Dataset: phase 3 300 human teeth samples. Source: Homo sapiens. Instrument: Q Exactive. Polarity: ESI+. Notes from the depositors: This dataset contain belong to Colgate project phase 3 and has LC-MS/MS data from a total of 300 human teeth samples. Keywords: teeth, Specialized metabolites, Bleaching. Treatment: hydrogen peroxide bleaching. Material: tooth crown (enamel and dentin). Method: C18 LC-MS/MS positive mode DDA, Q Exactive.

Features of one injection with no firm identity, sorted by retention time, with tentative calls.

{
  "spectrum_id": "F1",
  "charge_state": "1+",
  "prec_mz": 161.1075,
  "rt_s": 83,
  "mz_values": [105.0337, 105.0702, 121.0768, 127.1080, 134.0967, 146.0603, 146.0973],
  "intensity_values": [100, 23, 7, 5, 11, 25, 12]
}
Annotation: Best ion formula, uncertain: C10H13N2+. Some main peaks are unassigned, so the spectrum may be mixed.

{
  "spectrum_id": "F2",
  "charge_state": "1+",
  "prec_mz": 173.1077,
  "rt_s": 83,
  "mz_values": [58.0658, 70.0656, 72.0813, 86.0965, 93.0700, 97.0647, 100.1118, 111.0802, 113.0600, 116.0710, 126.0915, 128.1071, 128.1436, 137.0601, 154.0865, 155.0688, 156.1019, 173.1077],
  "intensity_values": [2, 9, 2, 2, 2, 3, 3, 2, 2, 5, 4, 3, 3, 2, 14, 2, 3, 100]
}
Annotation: Best ion formula, uncertain: C11H13N2+. This ion alone may not settle the call.

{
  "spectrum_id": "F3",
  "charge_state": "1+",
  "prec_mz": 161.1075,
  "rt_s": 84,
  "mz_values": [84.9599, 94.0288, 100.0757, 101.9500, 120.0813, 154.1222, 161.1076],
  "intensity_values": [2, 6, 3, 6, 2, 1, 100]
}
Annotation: Best ion formula, uncertain: C10H13N2+.

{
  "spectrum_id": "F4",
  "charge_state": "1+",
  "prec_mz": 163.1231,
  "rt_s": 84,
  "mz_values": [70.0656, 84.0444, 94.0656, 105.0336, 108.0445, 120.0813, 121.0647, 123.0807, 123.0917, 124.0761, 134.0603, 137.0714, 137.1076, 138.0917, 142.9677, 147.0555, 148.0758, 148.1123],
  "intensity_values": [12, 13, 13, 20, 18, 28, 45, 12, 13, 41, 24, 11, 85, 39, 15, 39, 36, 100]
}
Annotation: Composition C10H15N2+; not identified further. Some main peaks are unassigned, so the spectrum may be mixed.

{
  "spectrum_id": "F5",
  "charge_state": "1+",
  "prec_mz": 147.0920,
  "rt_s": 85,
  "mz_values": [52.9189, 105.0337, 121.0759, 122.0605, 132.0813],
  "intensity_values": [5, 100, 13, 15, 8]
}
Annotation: Best ion formula, uncertain: C9H11N2+. This ion alone may not settle the call. Some main peaks are unassigned, so the spectrum may be mixed.

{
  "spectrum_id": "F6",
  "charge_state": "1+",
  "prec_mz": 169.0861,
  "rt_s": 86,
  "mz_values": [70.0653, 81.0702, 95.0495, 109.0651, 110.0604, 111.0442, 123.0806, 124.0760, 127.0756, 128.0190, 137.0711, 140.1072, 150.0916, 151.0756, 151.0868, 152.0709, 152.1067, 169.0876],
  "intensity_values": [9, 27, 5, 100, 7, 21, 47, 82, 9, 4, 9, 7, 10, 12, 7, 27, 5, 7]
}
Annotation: Ion C9H13O3+, likely [M+H]+ of C9H12O3; structure open.
Structure candidates for C9H12O3 [M+H]+, most likely first: 3-methyl-2-(3-oxobutyl)-2H-furan-5-one, CC(=O)CCC1OC(=O)C=C1C (0.08) | CC(=O)CCC1=C(C)COC1=O (in silico) (0.03) | other (0.89)
Fragment ions: 169.0876: C9H13O3+ precursor | 151.0756: C9H11O2+ (H2O lost) | 127.0756: C7H11O2+ (C2H2O lost) | 123.0806: C8H11O+ (CH2O2 lost) | 111.0442: C6H7O2+ (C3H6O lost) | 109.0651: C7H9O+ (C2H4O2 lost) | 95.0495: C6H7O+ (C3H6O2 lost) | 81.0702: C6H9+ (C3H4O3 lost)

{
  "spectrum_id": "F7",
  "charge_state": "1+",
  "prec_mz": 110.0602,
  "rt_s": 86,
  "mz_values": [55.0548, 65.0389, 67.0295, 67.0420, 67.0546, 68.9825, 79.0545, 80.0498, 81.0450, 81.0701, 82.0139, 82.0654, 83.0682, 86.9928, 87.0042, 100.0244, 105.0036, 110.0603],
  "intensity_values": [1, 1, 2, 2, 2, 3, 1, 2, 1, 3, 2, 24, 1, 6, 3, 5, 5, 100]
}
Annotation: Composition C6H8NO+; not identified further.

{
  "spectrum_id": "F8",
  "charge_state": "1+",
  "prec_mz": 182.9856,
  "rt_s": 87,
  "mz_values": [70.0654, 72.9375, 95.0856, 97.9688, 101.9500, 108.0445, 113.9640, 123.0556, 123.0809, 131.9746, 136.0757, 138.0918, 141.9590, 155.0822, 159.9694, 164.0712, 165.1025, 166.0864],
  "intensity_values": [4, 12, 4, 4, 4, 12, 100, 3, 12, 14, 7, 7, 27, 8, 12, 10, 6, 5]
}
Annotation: Probably not a sample metabolite as such: iron adduct ion, FeC5H7N2O2+.

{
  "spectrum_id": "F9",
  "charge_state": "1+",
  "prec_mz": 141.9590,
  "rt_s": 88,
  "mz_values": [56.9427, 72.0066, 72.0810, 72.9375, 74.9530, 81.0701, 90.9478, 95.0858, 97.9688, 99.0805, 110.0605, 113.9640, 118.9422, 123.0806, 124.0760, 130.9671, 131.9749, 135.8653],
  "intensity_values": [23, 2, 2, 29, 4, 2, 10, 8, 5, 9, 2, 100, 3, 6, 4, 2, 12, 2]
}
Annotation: Probably not a sample metabolite as such: iron adduct ion, FeC3H4NO2+.

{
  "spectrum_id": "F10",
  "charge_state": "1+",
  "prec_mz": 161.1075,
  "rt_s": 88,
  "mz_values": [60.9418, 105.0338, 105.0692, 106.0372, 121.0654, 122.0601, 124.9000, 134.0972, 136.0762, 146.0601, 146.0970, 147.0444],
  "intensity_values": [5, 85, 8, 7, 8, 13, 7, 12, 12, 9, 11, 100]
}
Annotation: Composition C10H13N2+; not identified further. A better scan would help confirm this. Some main peaks are unassigned, so the spectrum may be mixed.

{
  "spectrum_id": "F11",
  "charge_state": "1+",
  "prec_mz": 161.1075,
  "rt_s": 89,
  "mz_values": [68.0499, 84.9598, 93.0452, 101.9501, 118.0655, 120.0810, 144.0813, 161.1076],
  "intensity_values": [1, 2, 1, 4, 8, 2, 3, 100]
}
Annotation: Ion C10H13N2+, likely [M+H]+ of C10H12N2; structure open.
Fragment ions: 161.1076: C10H13N2+ precursor | 144.0813: C10H10N+ (NH3 lost) | 120.0810: C8H10N+ (C2H3N lost) | 118.0655: C8H8N+ (C2H5N lost) | 93.0452: C5H5N2+ (C5H8 lost) | 68.0499: C4H6N+ (C6H7N lost)

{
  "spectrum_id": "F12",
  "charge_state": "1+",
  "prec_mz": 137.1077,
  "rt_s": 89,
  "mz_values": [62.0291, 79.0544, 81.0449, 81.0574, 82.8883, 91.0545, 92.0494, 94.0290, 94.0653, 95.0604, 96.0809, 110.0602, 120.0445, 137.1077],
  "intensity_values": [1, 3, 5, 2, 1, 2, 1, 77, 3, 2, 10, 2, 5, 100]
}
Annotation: Best ion formula, uncertain: C8H13N2+.

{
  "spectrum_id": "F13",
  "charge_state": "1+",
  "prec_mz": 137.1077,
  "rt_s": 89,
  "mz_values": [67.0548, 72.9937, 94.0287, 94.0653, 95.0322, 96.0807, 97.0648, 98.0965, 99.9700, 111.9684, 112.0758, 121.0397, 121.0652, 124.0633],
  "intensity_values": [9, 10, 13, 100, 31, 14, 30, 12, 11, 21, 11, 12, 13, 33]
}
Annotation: Best ion formula, uncertain: C8H13N2+. A better scan would help confirm this. Some main peaks are unassigned, so the spectrum may be mixed.

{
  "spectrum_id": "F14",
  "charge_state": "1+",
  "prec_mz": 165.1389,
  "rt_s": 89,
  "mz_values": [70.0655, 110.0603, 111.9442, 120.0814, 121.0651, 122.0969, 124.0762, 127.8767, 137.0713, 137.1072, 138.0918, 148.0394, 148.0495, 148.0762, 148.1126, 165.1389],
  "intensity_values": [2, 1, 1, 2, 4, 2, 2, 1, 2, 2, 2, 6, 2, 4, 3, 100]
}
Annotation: Best ion formula, uncertain: C10H17N2+.

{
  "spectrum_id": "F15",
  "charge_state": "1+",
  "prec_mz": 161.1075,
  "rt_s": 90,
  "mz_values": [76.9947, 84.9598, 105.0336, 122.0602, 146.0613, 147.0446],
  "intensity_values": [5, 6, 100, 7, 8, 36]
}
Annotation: Composition C10H13N2+; not identified further. A better scan would help confirm this. Some main peaks are unassigned, so the spectrum may be mixed.

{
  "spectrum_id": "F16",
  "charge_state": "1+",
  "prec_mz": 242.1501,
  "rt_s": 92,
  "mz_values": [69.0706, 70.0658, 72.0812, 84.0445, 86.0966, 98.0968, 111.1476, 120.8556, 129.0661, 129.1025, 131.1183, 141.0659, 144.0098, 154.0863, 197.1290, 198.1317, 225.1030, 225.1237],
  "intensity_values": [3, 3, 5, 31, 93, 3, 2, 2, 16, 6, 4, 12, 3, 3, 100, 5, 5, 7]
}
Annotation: [M+H]+ of C11H19N3O3; a weak lead is CC(C)CC1NC(=O)C(CCC(N)=O)NC1=O or something close to it.
Structure candidates for C11H19N3O3 [M+H]+, most likely first: CC(C)CC1NC(=O)C(CCC(N)=O)NC1=O (0.50) | CC(C)CC(NC(=O)C1CCC(=O)N1)C(N)=O (0.14) | other (0.36)
Fragment ions: 225.1237: C11H17N2O3+ (NH3 lost) | 197.1290: C10H17N2O2+ (CH3NO lost) | 141.0659: C6H9N2O2+ (C5H11NO lost) | 131.1183: C6H15N2O+ (C5H5NO2 lost) | 129.1025: C6H13N2O+ (C5H7NO2 lost) | 129.0661: C5H9N2O2+ (C6H11NO lost) | 86.0966: C5H12N+ (C6H8N2O3 lost) | 84.0445: C4H6NO+ (C7H14N2O2 lost) | 72.0812: C4H10N+ (C7H10N2O3 lost)

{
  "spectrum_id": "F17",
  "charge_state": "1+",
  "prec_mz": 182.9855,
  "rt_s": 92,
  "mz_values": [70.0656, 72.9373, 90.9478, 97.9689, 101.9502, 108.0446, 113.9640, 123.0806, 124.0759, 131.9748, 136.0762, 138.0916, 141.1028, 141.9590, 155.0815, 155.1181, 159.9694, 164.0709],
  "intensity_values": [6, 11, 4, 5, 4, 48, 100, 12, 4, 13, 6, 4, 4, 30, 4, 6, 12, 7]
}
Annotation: Probably not a sample metabolite as such: iron adduct ion, FeC5H7N2O2+.

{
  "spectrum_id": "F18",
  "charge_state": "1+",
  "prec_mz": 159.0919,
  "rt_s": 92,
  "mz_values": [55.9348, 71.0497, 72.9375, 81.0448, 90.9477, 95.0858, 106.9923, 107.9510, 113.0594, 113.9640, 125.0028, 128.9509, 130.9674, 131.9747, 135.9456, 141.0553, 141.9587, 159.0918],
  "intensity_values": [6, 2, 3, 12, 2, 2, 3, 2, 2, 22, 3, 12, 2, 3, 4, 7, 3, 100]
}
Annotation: Ion C10H11N2+, likely [M+H]+ of C10H10N2; structure open.

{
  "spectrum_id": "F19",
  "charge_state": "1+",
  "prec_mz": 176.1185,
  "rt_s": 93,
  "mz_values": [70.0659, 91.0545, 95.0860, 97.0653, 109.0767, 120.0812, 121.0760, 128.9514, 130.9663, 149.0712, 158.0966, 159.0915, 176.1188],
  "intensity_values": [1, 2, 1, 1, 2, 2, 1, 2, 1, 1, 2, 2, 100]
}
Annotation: Best ion formula, uncertain: C10H14N3+.
Structure candidates for C10H13N3 [M+H]+, most likely first: C=C1NC=C(C)c2cc(CN)[nH]c21 (0.17) | 2-(3,4-dihydropyridin-5-yl)-3,4-dihydropyridin-5-amine, NC1=CN=C(C2=CN=CCC2)CC1 (0.05) | 8-methyl-8,9-dihydro-1H-pyrimido[1,2-a]azepin-4-imine, CC1C=CN2C(=N)C=CNC2=CC1 (0.03) | other (0.75)
Fragment ions: 176.1188: C10H14N3+ precursor | 159.0915: C10H11N2+ (NH3 lost) | 121.0760: C7H9N2+ (C3H5N lost) | 120.0812: C8H10N+ (C2H4N2 lost) | 109.0767: C6H9N2+ (C4H5N lost) | 95.0860: C7H11+ (C3H3N3 lost) | 91.0545: C7H7+ (C3H7N3 lost) | 70.0659: C4H8N+ (C6H6N2 lost)

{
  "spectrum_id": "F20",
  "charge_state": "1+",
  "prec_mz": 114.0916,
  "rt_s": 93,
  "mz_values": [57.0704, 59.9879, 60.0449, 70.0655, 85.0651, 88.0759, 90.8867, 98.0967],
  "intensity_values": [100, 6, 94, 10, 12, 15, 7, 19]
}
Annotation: Ion C6H12NO+, likely [M+H]+ of C6H11NO; structure open.
Fragment ions: 88.0759: C4H10NO+ (C2H2 lost) | 85.0651: C5H9O+ (CH3N lost) | 70.0655: C4H8N+ (C2H4O lost) | 60.0449: C2H6NO+ (C4H6 lost) | 57.0704: C4H9+ (C2H3NO lost)

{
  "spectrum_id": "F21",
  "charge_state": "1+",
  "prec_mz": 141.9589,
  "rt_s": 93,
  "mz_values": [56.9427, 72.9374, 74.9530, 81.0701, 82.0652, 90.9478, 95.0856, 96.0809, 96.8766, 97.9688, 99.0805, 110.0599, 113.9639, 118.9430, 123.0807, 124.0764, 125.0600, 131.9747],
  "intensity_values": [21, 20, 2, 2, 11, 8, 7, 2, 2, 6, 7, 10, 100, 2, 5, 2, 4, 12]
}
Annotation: Probably not a sample metabolite as such: iron adduct ion, FeC3H4NO2+.

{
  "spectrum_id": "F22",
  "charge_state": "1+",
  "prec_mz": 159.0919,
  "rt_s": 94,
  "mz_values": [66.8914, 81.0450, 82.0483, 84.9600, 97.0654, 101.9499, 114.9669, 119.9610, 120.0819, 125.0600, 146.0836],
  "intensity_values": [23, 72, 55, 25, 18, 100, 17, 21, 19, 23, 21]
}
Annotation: Best ion formula, uncertain: C10H11N2+. Some main peaks are unassigned, so the spectrum may be mixed.

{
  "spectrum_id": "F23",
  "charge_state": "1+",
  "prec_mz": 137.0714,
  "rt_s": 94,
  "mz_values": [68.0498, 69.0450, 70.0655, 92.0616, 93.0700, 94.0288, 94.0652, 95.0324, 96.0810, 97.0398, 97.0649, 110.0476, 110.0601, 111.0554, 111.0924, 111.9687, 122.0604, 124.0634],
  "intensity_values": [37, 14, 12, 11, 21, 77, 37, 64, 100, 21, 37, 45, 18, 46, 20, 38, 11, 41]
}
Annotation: Best ion formula, uncertain: C7H9N2O+.
Fragment ions: 124.0634: C6H8N2O+• | 111.0554: C5H7N2O+ (C2H2 lost) | 110.0601: C6H8NO+ (HCN lost) | 110.0476: C5H6N2O+• | 97.0649: C6H9O+ (CN2 lost) | 94.0652: C6H8N+ (HNCO lost) | 94.0288: C5H4NO+ (C2H5N lost) | 70.0655: C4H8N+ (C3HNO lost) | 69.0450: C3H5N2+ (C4H4O lost) | 68.0498: C4H6N+ (C3H3NO lost)

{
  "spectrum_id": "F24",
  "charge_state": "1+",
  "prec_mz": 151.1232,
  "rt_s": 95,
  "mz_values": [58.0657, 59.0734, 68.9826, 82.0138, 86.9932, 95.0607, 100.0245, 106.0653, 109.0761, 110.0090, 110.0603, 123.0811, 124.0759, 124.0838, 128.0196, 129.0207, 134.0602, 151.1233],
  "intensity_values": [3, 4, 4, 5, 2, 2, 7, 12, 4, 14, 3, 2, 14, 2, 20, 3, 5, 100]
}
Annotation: Best ion formula, uncertain: C9H15N2+. A better scan would help confirm this.

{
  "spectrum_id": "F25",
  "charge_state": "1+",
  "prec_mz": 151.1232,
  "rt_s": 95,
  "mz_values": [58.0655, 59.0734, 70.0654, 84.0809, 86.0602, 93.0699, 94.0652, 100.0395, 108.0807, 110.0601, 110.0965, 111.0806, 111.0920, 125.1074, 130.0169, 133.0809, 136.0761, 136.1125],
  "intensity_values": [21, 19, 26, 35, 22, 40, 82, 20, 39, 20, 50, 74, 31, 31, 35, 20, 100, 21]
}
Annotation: Best ion formula, uncertain: C9H15N2+.
Fragment ions: 125.1074: C7H13N2+ (C2H2 lost) | 111.0920: C6H11N2+ (C3H4 lost) | 110.0965: C7H12N+ (C2H3N lost) | 108.0807: C7H10N+ (C2H5N lost) | 94.0652: C6H8N+ (C3H7N lost) | 93.0699: C7H9+ (C2H6N2 lost) | 84.0809: C5H10N+ (C4H5N lost) | 70.0654: C4H8N+ (C5H7N lost) | 58.0655: C3H8N+ (C6H7N lost)
